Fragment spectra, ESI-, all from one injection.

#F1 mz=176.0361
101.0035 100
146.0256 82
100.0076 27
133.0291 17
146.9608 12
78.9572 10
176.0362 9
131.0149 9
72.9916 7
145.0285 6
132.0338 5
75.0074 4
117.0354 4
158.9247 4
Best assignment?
Neutral losses: CH2O to 146.0256, HNCO to 133.0291, C2H5NO2 to 101.0035. RT = 0.8 min Energy setting: 30.

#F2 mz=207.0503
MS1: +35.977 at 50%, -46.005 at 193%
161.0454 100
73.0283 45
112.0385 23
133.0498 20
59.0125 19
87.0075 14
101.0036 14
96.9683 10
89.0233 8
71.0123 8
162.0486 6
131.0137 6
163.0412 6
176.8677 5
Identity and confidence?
The ion is C7H11O7-. RT = 1.4 min Energy setting: 30.

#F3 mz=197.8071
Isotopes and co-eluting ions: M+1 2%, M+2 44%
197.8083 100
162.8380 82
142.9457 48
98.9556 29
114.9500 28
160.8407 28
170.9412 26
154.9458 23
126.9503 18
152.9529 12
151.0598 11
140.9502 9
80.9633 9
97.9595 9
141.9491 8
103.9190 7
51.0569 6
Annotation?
Likely inorganic or metal-containing ion. RT = 0.9 min Energy setting: 30.

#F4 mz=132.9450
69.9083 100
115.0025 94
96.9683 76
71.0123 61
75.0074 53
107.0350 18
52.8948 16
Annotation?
Likely inorganic or metal-containing ion. A better scan would help confirm this. RT = 1.4 min Energy setting: 30.

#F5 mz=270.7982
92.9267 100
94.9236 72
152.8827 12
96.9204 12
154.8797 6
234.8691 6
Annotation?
Likely inorganic or metal-containing ion. RT = 1.4 min Energy setting: 30.

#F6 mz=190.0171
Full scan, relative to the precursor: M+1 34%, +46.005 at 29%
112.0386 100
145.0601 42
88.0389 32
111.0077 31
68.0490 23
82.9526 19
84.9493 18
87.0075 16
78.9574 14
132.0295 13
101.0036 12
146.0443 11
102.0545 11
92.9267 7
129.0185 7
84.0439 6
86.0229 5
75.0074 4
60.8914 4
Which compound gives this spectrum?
Unknown. RT = 1.4 min Energy setting: 30.

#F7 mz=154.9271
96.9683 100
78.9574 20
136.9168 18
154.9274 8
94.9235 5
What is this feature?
Likely inorganic or metal-containing ion. RT = 1.3 min Energy setting: 30.

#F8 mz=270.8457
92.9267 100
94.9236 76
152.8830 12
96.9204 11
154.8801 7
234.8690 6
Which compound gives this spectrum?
Likely inorganic or metal-containing ion. RT = 1.4 min Energy setting: 30.

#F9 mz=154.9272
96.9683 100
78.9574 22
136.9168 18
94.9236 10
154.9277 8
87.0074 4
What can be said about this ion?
Likely inorganic or metal-containing ion. RT = 1.5 min Energy setting: 30.

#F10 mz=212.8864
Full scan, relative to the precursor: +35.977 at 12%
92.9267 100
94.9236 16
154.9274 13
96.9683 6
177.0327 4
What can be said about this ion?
Likely inorganic or metal-containing ion. RT = 1.3 min Energy setting: 30.

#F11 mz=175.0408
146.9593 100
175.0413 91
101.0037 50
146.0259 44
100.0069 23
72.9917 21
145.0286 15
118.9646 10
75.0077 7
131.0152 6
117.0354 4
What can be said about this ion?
Neutral losses: CH2O to 145.0286, C2H5NO2 to 100.0069. RT = 0.8 min Energy setting: 30.

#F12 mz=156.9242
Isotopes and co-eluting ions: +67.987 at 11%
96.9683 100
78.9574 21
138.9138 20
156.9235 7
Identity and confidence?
Likely inorganic or metal-containing ion. RT = 1.1 min Energy setting: 30.

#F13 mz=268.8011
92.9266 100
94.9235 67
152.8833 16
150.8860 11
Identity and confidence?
Likely inorganic or metal-containing ion. RT = 1.3 min Energy setting: 30.

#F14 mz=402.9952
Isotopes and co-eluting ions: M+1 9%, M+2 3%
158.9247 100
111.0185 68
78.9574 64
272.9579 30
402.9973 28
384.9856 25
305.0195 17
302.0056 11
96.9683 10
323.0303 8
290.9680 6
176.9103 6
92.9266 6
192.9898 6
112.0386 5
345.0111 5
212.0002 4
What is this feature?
The ion is C9H13N2O12P2-. RT = 1.5 min Energy setting: 30.

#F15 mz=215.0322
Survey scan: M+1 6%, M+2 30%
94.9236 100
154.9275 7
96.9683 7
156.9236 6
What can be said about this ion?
Likely inorganic or metal-containing ion. RT = 1.4 min Energy setting: 30.

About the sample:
Source: Homo sapiens
Mass spectrometer: Agilent 6545 QTOF
Sample: extract: 80% methanol; genotype: KDM2B knockdown (shKDM2B); material: breast cancer cells; strain: MDA-MB-231; chromatography: Reversed phase; Agilent InfityLab Poroshell 120 SB-C18 (100 x 2.1mm, 2.7um)
Title: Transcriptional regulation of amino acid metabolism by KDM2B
